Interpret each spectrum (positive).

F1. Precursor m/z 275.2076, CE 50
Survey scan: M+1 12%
84.0806 999 C5H10N+
176.0667 101
209.0359 94
66.8830 93
195.1980 90
Result: C12H27N4O3+; most likely C12H26N4O3 as [M+H]+. No structure assigned. Class: Carboxylic acids and derivatives. A better scan would help confirm this. Eluted at 11.4 min.

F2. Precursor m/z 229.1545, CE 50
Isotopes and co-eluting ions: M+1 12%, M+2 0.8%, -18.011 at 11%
70.0650 999 C4H8N+
229.1536 30 precursor
84.0807 26
99.1292 12
186.1132 11
Result: C11H21N2O3+; most likely C11H20N2O3 as [M+H]+. No structure assigned. Class: Carboxylic acids and derivatives. Eluted at 11.5 min.

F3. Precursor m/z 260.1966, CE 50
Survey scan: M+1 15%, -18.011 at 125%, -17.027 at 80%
84.0807 999 C5H10N+
86.0963 735 C5H12N+
147.1129 432 C6H15N2O2+
130.0862 426 C6H12NO2+
69.0699 183 C5H9+
78.0645 127
Result: C12H26N3O3+; most likely C12H25N3O3 as [M+H]+. No structure assigned. Class: Carboxylic acids and derivatives. Eluted at 11.5 min.
Ranked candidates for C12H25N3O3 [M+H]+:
isoleucyl-lysine, CCC(C)C(N)C(=O)NC(CCCCN)C(=O)O: 20%
leucyllysine, CC(C)CC(N)C(=O)NC(CCCCN)C(=O)O: 12%
something else: 68%

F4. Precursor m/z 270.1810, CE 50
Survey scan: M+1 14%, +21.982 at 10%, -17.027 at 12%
225.1600 999 C12H21N2O2+ (loss of CH3NO)
112.0758 825 C6H10NO+
86.0964 630 C5H12N+
110.9260 436
84.0807 393 C5H10N+
141.1032 369
Result: The ion is C13H24N3O3+. Class: Carboxylic acids and derivatives. A better scan would help confirm this. Eluted at 11.5 min.

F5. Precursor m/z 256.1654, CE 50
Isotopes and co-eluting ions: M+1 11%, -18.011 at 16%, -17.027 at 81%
84.0806 999 C5H10N+
211.1442 783 C11H19N2O2+ (loss of CH3NO)
72.0807 707 C4H10N+
203.9715 643
163.7991 566
Result: The ion is C12H22N3O3+. Class: Carboxylic acids and derivatives. A better scan would help confirm this. Eluted at 11.4 min.

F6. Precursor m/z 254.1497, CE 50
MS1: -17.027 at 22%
209.1277 999 C11H17N2O2+ (loss of CH3NO)
70.0649 777 C4H8N+
125.0710 691 C6H9N2O+
231.7577 500
115.0824 469
167.1219 461
134.0812 408 C5H12NO3+
Result: The ion is C12H20N3O3+. Class: Carboxylic acids and derivatives. A better scan would help confirm this. Eluted at 11.4 min.

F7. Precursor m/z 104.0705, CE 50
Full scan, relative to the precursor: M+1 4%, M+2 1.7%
56.0494 999 C3H6N+ (loss of CH4O2)
61.0106 757
58.0651 169 C3H8N+ (loss of CH2O2)
104.0708 99 precursor
57.0335 84 C3H5O+ (loss of CH5NO)
46.9215 50
Result: C4H10NO2+; most likely C4H9NO2 as [M+H]+. No structure assigned. Eluted at 11.4 min.
Ranked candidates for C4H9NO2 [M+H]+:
(3-aminooxetan-3-yl)methanol, NC1(CO)COC1: 11%
something else: 89%

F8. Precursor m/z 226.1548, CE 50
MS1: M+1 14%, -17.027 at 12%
209.1278 999 C11H17N2O2+ (loss of NH3)
125.0709 761 C6H9N2O+
70.0651 608 C4H8N+
181.1343 315 C10H17N2O+ (loss of CH3NO)
Result: C11H20N3O2+; most likely C11H19N3O2 as [M+H]+. No structure assigned. Class: Carboxylic acids and derivatives. Eluted at 11.4 min.
Ranked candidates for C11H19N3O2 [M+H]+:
NCCCCC1NC(=O)C2CCCN2C1=O: 30%
something else: 70%

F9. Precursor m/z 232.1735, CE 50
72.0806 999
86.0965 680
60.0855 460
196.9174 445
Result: [M+H]+ of C11H22N2O3; a weak lead is ValylIsoleucine, CCC(C)C(NC(=O)C(N)C(C)C)C(=O)O or something close to it. Class: Carboxylic acids and derivatives. The selected precursor is its M+1 isotope peak. Eluted at 11.5 min.

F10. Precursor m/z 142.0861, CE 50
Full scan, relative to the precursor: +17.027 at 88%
70.0653 999 C4H8N+ (loss of C3H4O2)
142.0864 641 precursor
96.0809 338 C6H10N+ (loss of CH2O2)
65.9939 274
64.0863 235
Result: C7H12NO2+; most likely C7H11NO2 as [M+H]+. No structure assigned. Eluted at 11.5 min.

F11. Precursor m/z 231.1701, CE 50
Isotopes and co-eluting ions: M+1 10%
72.0806 999 C4H10N+
86.0964 924 C5H12N+
55.0542 189 C4H7+
69.0697 69 C5H9+
190.9248 45
Result: [M+H]+ of C11H22N2O3; a weak lead is ValylIsoleucine, CCC(C)C(NC(=O)C(N)C(C)C)C(=O)O or something close to it. Class: Carboxylic acids and derivatives. Eluted at 11.4 min.

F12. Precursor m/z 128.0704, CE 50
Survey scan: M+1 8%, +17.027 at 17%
82.0650 999 C5H8N+ (loss of CH2O2)
128.0710 764 precursor
100.0757 598 C5H10NO+ (loss of CO)
55.0540 586 C4H7+ (loss of C2H3NO2)
70.0652 372 C4H8N+ (loss of C2H2O2)
Result: C6H10NO2+; most likely C6H9NO2 as [M+H]+. No structure assigned. Eluted at 11.4 min.

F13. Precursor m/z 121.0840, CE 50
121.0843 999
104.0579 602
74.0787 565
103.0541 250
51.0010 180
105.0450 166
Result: The ion is C8H10N+. The selected precursor is its M+1 isotope peak. The spectrum may be mixed. Eluted at 11.5 min.

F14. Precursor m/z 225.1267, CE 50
84.0445 999 C4H6NO+
58.0651 996 C3H8N+
86.0963 709 C5H12N+
168.0690 663 C5H14NO3S+ (loss of C3H7N)
225.1250 458 precursor
111.0550 338 C5H7N2O+
Result: The ion is C8H21N2O3S+. Class: Organic sulfonic acids and derivatives. A better scan would help confirm this. The spectrum may be mixed. Eluted at 11.5 min.
Ranked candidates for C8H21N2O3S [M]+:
3-aminopropyl-dimethyl-(3-sulfopropyl)azanium, C[N+](C)(CCCN)CCCS(=O)(=O)O: 30%
something else: 70%

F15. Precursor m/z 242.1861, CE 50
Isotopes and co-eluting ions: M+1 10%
225.1608 999
84.0807 756 C5H10N+
113.1073 553 C6H13N2+
86.0965 433 C5H12N+
85.0399 415 C3H5N2O+
141.1013 329 C7H13N2O+
197.1645 279 C11H21N2O+ (loss of CH3NO)
68.0221 246
142.0082 245
130.8465 241
198.1685 234
Result: The ion is C12H24N3O2+. Class: Carboxylic acids and derivatives. A better scan would help confirm this. Eluted at 11.5 min.
Ranked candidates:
isoleucyl-lysine, CCC(C)C(N)C(=O)NC(CCCCN)C(=O)O as [M+H-H2O]+: 8%
3-(4-aminobutyl)-6-(2-methylpropyl)piperazine-2,5-dione, CC(C)CC1NC(=O)C(CCCCN)NC1=O as [M+H]+: 7%
something else: 85%

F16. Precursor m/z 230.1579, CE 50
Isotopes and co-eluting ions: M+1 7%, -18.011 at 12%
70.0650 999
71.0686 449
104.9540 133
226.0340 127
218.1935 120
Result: The ion is C11H21N2O3+. The selected precursor is its M+1 isotope peak. Eluted at 11.5 min.

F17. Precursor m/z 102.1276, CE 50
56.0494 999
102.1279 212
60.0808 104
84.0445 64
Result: C6H16N+; most likely C6H15N as [M+H]+. No structure assigned. The spectrum may be mixed. Eluted at 11.5 min.

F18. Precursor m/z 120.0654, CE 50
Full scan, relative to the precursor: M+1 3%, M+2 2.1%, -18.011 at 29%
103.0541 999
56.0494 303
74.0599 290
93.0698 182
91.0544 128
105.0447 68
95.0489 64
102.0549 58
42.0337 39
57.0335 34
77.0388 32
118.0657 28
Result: The ion is C4H10NO3+. Eluted at 11.5 min.

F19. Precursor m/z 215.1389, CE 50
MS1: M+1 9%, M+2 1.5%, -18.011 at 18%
70.0650 999 C4H8N+
132.0655 35
215.1386 30 precursor
125.9109 22
169.1333 20
206.1621 20
187.1237 18
121.8357 18
56.9546 16
Result: [M+H]+ of C10H18N2O3; probably H-Pro-Val-OH, CC(C)C(NC(=O)C1CCCN1)C(=O)O or a near isomer. Class: Carboxylic acids and derivatives. Eluted at 11.5 min.
Ranked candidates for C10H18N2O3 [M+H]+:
H-Pro-Val-OH, CC(C)C(NC(=O)C1CCCN1)C(=O)O: 76%
something else: 24%

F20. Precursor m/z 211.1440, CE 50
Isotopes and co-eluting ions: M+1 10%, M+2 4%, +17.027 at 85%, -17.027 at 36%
98.0602 999 C5H8NO+
70.0650 911 C4H8N+
72.0810 237 C4H10N+
211.1451 149 precursor
84.0440 132 C4H6NO+
Result: C11H19N2O2+; most likely C11H18N2O2 as [M+H]+. No structure assigned. Class: Carboxylic acids and derivatives. Eluted at 11.4 min.
Ranked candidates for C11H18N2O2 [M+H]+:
Cyclo(proline-leucine), CC(C)CC1NC(=O)C2CCCN2C1=O: 26%
something else: 74%

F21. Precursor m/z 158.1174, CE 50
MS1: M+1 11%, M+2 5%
112.1121 999 C7H14N+ (loss of CH2O2)
158.1177 355 precursor
56.0494 165 C3H6N+
139.9514 163
84.0804 157 C5H10N+ (loss of C3H6O2)
Result: C8H16NO2+; most likely C8H15NO2 as [M+H]+. No structure assigned. Class: Carboxylic acids and derivatives. Eluted at 11.5 min.

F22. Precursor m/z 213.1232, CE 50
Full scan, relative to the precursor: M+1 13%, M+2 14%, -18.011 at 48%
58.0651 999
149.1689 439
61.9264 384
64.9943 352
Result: Tentative composition C10H17N2O3+. Much of the strong signal is not assigned to this ion. Eluted at 11.4 min.

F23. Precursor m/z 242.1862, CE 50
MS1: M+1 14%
225.1596 999 C12H21N2O2+ (loss of NH3)
84.0809 921 C5H10N+
141.1017 469 C7H13N2O+
85.0395 461 C3H5N2O+
113.1077 410 C6H13N2+
86.0961 394 C5H12N+
152.1430 318 C10H18N+ (loss of C2H6N2O2)
96.0811 284 C6H10N+
50.0735 266
Result: C12H24N3O2+; most likely C12H23N3O2 as [M+H]+. No structure assigned. Eluted at 11.4 min.
Ranked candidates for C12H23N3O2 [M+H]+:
3-(4-aminobutyl)-6-(2-methylpropyl)piperazine-2,5-dione, CC(C)CC1NC(=O)C(CCCCN)NC1=O: 34%
3-(4-aminobutyl)-6-[(2S)-butan-2-yl]piperazine-2,5-dione, CCC(C)C1NC(=O)C(CCCCN)NC1=O (in silico): 12%
something else: 54%

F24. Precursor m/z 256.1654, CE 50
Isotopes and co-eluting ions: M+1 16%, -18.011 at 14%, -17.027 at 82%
211.1445 999 C11H19N2O2+ (loss of CH3NO)
72.0810 729 C4H10N+
84.0805 641 C5H10N+
79.0776 565
112.0754 539 C6H10NO+
Result: The ion is C12H22N3O3+. Class: Carboxylic acids and derivatives. A better scan would help confirm this. Eluted at 11.5 min.

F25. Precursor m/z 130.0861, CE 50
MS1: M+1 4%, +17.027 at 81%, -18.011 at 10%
84.0807 999 C5H10N+ (loss of CH2O2)
84.0443 545 C4H6NO+ (loss of C2H6O)
130.0860 186 precursor
56.0496 87 C3H6N+ (loss of C3H6O2)
121.0829 32
Result: Tentatively Pipecolic acid, O=C(O)C1CCCCN1 (C6H11NO2, [M+H]+). Class: Carboxylic acids and derivatives. Eluted at 11.4 min.
Ranked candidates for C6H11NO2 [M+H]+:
Pipecolic acid, O=C(O)C1CCCCN1: 70%
something else: 30%

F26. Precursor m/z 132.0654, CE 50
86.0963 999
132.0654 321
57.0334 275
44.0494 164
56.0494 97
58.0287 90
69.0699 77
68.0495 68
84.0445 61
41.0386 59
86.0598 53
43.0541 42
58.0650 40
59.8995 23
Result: The ion is C5H10NO3+. Much of the strong signal is not assigned to this ion. The spectrum may be mixed. Eluted at 11.5 min.

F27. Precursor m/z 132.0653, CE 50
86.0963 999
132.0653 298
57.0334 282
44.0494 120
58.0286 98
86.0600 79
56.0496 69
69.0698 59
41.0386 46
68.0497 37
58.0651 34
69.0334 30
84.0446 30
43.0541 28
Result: The ion is C5H10NO3+. Much of the strong signal is not assigned to this ion. The spectrum may be mixed. Eluted at 11.4 min.

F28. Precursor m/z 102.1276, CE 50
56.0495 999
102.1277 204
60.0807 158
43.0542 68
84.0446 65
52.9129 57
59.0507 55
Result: C6H16N+; most likely C6H15N as [M+H]+. No structure assigned. The spectrum may be mixed. Eluted at 11.5 min.

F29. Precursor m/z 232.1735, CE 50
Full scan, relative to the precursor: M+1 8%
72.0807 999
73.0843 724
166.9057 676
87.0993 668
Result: The ion is C11H23N2O3+. The selected precursor is its M+1 isotope peak. Eluted at 11.4 min.

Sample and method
Species: Escherichia coli
Instrument: Thermo Orbitrap Exploris 240
Strain: clinical isolate
Time: 4 h
Dose: 4x MIC
Material: culture supernatant
Project: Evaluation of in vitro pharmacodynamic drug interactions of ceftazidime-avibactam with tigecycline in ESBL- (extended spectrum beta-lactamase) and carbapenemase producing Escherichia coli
